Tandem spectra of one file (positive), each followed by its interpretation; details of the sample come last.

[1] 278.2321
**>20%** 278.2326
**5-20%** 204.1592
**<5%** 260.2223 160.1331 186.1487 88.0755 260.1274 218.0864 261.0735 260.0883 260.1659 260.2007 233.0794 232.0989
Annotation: Ion formula probably C14H32NO4+. tR 302 s.
Ranked candidates for C14H31NO4 [M+H]+: 1-Deoxy-1-(nonylamino)pentitol, CCCCCCCCCNCC(O)C(O)C(O)CO: 13%; 1-butoxy-3-[(3-butoxy-2-hydroxypropyl)amino]propan-2-ol, CCCCOCC(O)CNCC(O)COCCCC: 10%; other: 77%
Annotated peaks: 88.0755 C4H10NO+; 160.1331 C8H18NO2+; 204.1592 C10H22NO3+; 278.2326 C14H32NO4+ (precursor)

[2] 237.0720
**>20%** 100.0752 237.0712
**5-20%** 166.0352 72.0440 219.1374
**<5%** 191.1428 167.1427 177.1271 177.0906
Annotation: Low-mass fragments fit 72.0440 C3H6NO+. Formula candidates: C8H17N2O2S2+ (41% of fragment height). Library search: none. tR 359 s.

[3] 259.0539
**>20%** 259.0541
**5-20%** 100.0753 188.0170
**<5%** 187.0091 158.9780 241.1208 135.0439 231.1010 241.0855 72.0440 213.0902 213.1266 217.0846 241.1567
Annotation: Low-mass fragments fit 100.0753 C5H10NO+, 72.0440 C3H6NO+. Formula: undetermined. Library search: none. tR 360 s.

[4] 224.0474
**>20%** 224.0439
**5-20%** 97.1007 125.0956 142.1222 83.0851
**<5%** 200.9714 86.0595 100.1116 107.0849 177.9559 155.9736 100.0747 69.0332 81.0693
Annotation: Low-mass fragments fit 107.0849 C8H11+, 86.0595 C4H8NO+, 81.0693 C6H9+, 69.0332 C4H5O+. Formula: undetermined. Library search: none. tR 362 s.

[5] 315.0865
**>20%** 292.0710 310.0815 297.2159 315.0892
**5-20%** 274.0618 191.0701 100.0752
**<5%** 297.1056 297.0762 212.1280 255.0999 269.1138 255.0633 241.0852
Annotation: Ion formula probably C15H17ClN2NaO2+. Another ion of the same compound would help confirm this. Much of the strong signal is not assigned to this ion. tR 363 s.

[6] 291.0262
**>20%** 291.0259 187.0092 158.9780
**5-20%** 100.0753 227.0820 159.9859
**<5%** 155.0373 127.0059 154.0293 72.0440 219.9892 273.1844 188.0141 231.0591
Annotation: Ion formula probably C8H16N2NaO2S3+. tR 399 s.
Annotated peaks: 100.0753 C5H10NO+; 154.0293 C5H9NNaOS+; 159.9859 C3H7NNaOS2+; 227.0820 C8H16N2NaO2S+; 291.0259 C8H16N2NaO2S3+ (precursor)

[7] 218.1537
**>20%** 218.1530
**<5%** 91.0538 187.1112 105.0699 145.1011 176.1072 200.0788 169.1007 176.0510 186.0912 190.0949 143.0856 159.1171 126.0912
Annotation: Ion formula probably C14H20NO+. tR 400 s.
Annotated peaks: 91.0538 C7H7+; 105.0699 C8H9+; 126.0912 C7H12NO+; 143.0856 C11H11+; 145.1011 C11H13+; 159.1171 C12H15+; 169.1007 C13H13+; 176.1072 C11H14NO+; 187.1112 C13H15O+; 218.1530 C14H20NO+ (precursor)

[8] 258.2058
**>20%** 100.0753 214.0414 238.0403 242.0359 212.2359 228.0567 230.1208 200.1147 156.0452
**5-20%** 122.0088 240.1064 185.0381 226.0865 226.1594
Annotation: Ion formula probably C14H28NO3+. tR 421 s.

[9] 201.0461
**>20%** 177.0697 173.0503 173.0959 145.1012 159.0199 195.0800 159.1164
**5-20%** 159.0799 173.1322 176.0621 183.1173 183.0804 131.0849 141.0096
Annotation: Ion formula probably C12H10OP+. Another ion of the same compound would help confirm this. tR 442 s.

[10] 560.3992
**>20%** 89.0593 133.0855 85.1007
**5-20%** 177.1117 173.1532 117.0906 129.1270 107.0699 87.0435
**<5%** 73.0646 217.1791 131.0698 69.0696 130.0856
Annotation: Tentatively CCCCCCOCCOCCOCCOCCOCCOCCOCCOCCOCCOCCO (C26H54O11, [M+NH4]+). Likely class: Organooxygen compounds. tR 451 s.
Ranked candidates for C26H54O11 [M+NH4]+: CCCCCCOCCOCCOCCOCCOCCOCCOCCOCCOCCOCCO: 52%; CCC(C)CCOCCOCCOCCOCCOCCOCCOCCOCCOCCOCCO (in silico): 3%; other: 45%
Annotated peaks: 73.0646 C4H9O+; 85.1007 C6H13+; 87.0435 C4H7O2+; 89.0593 C4H9O2+; 107.0699 C4H11O3+; 117.0906 C6H13O2+; 129.1270 C8H17O+; 133.0855 C6H13O3+; 173.1532 C10H21O2+; 177.1117 C8H17O4+; 217.1791 C12H25O3+

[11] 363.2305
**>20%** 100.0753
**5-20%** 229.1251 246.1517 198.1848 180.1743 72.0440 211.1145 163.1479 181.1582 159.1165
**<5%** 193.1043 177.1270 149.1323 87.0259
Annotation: Low-mass fragments fit 163.1479 C12H19+, 159.1165 C12H15+, 100.0753 C5H10NO+, 72.0440 C3H6NO+. Formula candidates: C17H35N2O4S+ (95% of fragment height). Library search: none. tR 454 s.

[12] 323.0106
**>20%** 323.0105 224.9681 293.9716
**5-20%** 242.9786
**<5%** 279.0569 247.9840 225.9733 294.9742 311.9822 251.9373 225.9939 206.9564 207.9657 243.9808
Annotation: Reads as inorganic or metal-containing ion. tR 466 s.

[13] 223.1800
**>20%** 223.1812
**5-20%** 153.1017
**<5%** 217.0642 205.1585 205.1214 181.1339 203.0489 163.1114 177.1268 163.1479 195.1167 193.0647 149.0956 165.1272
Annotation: Mass differences fit C3H6 to 181.1339. Low-mass fragments fit 165.1272 C11H17O+, 163.1479 C12H19+, 163.1114 C11H15O+, 153.1017 C8H13N2O+, 149.0956 C10H13O+. Formula: undetermined. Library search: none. tR 479 s.

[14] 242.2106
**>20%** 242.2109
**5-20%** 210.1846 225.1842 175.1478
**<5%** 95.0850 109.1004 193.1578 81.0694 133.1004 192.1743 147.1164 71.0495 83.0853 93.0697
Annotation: [M+H]+ of C14H27NO2; a weak lead is methyl (Z)-13-aminotridec-8-enoate, COC(=O)CCCCCCC=CCCCCN or something close to it. tR 493 s.
Ranked candidates for C14H27NO2 [M+H]+: methyl (Z)-13-aminotridec-8-enoate, COC(=O)CCCCCCC=CCCCCN: 53%; other: 47%
Annotated peaks: 71.0495 C4H7O+; 81.0694 C6H9+; 83.0853 C6H11+; 93.0697 C7H9+; 95.0850 C7H11+; 109.1004 C8H13+; 133.1004 C10H13+; 147.1164 C11H15+; 175.1478 C13H19+; 192.1743 C13H22N+; 193.1578 C13H21O+; 210.1846 C13H24NO+; 225.1842 C14H25O2+; 242.2109 C14H28NO2+ (precursor)

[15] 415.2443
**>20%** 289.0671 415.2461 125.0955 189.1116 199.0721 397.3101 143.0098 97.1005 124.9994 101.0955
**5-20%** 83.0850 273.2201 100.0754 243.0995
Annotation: C18H40O8P+; most likely C18H39O8P as [M+H]+. No structure assigned. Likely class: Organic phosphoric acids and derivatives. This scan alone may not settle the call. tR 505 s.
Annotated peaks: 83.0850 C6H11+; 97.1005 C7H13+; 101.0955 C6H13O+; 124.9994 C2H6O4P+; 125.0955 C8H13O+; 143.0098 C2H8O5P+; 189.1116 C9H17O4+; 199.0721 C6H16O5P+; 415.2461 C18H40O8P+ (precursor)

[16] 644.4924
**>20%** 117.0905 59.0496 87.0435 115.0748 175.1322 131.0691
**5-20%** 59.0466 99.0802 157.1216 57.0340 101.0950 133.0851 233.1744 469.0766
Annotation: Ion formula probably C32H70NO11+. tR 506 s.
Ranked candidates for C32H66O11 [M+NH4]+: CCOC(C)COC(C)COC(C)COC(C)COC(C)COC(C)COC(C)COC(C)COC(C)COC(C)CO: 22%; CCOCC(C)OCC(C)OCC(C)OCC(C)OCC(C)OCC(C)OCC(C)OCC(C)OCC(C)OCC(C)O (in silico): 5%; other: 73%
Annotated peaks: 57.0340 C3H5O+; 59.0496 C3H7O+; 87.0435 C4H7O2+; 99.0802 C6H11O+; 101.0950 C6H13O+; 115.0748 C6H11O2+; 117.0905 C6H13O2+; 131.0691 C6H11O3+; 133.0851 C6H13O3+; 157.1216 C9H17O2+; 175.1322 C9H19O3+; 233.1744 C12H25O4+

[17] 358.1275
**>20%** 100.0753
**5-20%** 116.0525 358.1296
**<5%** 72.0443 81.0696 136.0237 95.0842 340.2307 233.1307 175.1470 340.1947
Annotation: Ion formula probably C19H20NO6+. tR 509 s.
Annotated peaks: 72.0443 C3H6NO+; 100.0753 C5H10NO+; 358.1296 C19H20NO6+ (precursor)

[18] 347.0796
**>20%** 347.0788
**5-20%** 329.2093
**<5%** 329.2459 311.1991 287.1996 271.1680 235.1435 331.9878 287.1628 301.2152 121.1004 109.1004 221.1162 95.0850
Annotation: Low-mass fragments fit 121.1004 C9H13+, 109.1004 C8H13+, 95.0850 C7H11+. Formula: undetermined. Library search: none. tR 513 s.

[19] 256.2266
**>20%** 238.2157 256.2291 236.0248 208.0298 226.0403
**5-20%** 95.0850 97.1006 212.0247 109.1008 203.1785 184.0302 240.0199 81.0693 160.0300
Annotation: Ion formula probably C15H30NO2+. tR 548 s.
Annotated peaks: 81.0693 C6H9+; 95.0850 C7H11+; 97.1006 C7H13+; 109.1008 C8H13+; 203.1785 C15H23+; 238.2157 C15H28NO+; 256.2291 C15H30NO2+ (precursor)

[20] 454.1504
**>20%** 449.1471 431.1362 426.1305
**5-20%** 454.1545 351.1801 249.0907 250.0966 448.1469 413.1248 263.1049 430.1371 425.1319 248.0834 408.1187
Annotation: Reads as iron adduct ion (FeC17H35N2O6Cl+). tR 549 s.

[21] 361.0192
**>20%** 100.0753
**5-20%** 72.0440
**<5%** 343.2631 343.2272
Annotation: Formula candidates: C10H15KN2O8P+ (64% of fragment height). The first would be C10H15N2O8P as [M+K]+. If C10H15KN2O8P+: peaks explained: 100.0753 C5H10NO+, 72.0440 C3H6NO+. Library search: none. tR 559 s.

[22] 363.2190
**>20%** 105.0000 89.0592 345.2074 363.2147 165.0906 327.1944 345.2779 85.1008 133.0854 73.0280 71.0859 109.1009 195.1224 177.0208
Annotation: Ion formula probably C18H35O5S+. This scan alone may not settle the call. tR 573 s.
Ranked candidates for C18H34O5S [M+H]+: CCCCCCCCCCCCOC(=O)CCS(=O)CCC(=O)O (in silico): 12%; other: 88%
Annotated peaks: 71.0859 C5H11+; 73.0280 C3H5O2+; 85.1008 C6H13+; 105.0000 C3H5O2S+; 109.1009 C8H13+; 165.0906 C10H13O2+; 177.0208 C6H9O4S+; 195.1224 C8H19O5+; 345.2074 C18H33O4S+; 363.2147 C18H35O5S+ (precursor)

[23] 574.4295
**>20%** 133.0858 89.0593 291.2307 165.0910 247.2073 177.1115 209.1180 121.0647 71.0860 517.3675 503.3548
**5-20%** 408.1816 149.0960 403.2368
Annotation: [M+NH4]+ of C31H56O8; a weak lead is CCCCCCCCCc1ccc(OCCOCCOCCOCCOCCOCCOCCOCC)cc1 or something close to it. This scan alone may not settle the call. tR 595 s.
Annotated peaks: 71.0860 C5H11+; 121.0647 C8H9O+; 149.0960 C10H13O+; 165.0910 C10H13O2+; 291.2307 C19H31O2+; 503.3548 C27H51O8+

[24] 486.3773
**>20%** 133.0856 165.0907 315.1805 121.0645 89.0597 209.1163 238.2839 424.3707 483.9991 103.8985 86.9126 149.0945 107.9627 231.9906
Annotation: Ion formula probably C27H52NO6+. tR 598 s.
Annotated peaks: 121.0645 C8H9O+; 165.0907 C10H13O2+; 209.1163 C12H17O3+

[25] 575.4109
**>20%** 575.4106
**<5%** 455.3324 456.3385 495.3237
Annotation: C29H60NaO9+; most likely C29H60O9 as [M+Na]+. No structure assigned. Another ion of the same compound would help confirm this. tR 619 s.
Annotated peaks: 455.3324 C24H48NaO6+; 575.4106 C29H60NaO9+ (precursor)

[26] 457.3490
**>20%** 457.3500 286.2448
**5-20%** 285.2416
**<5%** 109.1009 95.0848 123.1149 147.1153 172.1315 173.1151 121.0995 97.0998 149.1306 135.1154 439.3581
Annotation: Composition C24H50NaO6+; not identified further. Another ion of the same compound would help confirm this. tR 642 s.

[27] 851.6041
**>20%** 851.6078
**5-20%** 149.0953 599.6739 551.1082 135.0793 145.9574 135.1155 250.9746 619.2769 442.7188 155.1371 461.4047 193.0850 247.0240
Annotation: Ion formula probably C43H88NaO14+. Another ion of the same compound would help confirm this. tR 651 s.

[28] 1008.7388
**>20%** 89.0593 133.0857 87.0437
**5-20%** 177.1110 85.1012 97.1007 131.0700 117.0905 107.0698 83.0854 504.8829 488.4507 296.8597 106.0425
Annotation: [M+NH4]+ of C50H102O18; a weak lead is CCCCCCCCCCCCCCCCOCCOCCOCCOCCOCCOCCOCCOCCOCCOCCOCCOCCOCCOCCOCCOCCOCCO or something close to it. tR 658 s.
Ranked candidates for C50H102O18 [M+NH4]+: CCCCCCCCCCCCCCCCOCCOCCOCCOCCOCCOCCOCCOCCOCCOCCOCCOCCOCCOCCOCCOCCOCCO: 53%; other: 47%
Annotated peaks: 83.0854 C6H11+; 85.1012 C6H13+; 87.0437 C4H7O2+; 89.0593 C4H9O2+; 97.1007 C7H13+; 107.0698 C4H11O3+; 117.0905 C6H13O2+; 131.0700 C6H11O3+; 133.0857 C6H13O3+; 177.1110 C8H17O4+

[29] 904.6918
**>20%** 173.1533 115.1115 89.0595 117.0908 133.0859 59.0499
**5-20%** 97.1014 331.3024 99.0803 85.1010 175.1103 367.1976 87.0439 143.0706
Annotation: Low-mass fragments fit 173.1533 C10H21O2+, 133.0859 C6H13O3+, 117.0908 C6H13O2+, 115.1115 C7H15O+, 99.0803 C6H11O+, 97.1014 C7H13+, 89.0595 C4H9O2+, 87.0439 C4H7O2+, 85.1010 C6H13+. Commonly read as 133.0859 (polyethylene glycol unit), 89.0595 (polyethylene glycol unit), though other structures fit. Formula: undetermined. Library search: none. tR 659 s.

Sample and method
Source given for the study: environmental samples
MS platform: LTQ Orbitrap Elite
Run details: material: sea spray aerosol on filter
Study: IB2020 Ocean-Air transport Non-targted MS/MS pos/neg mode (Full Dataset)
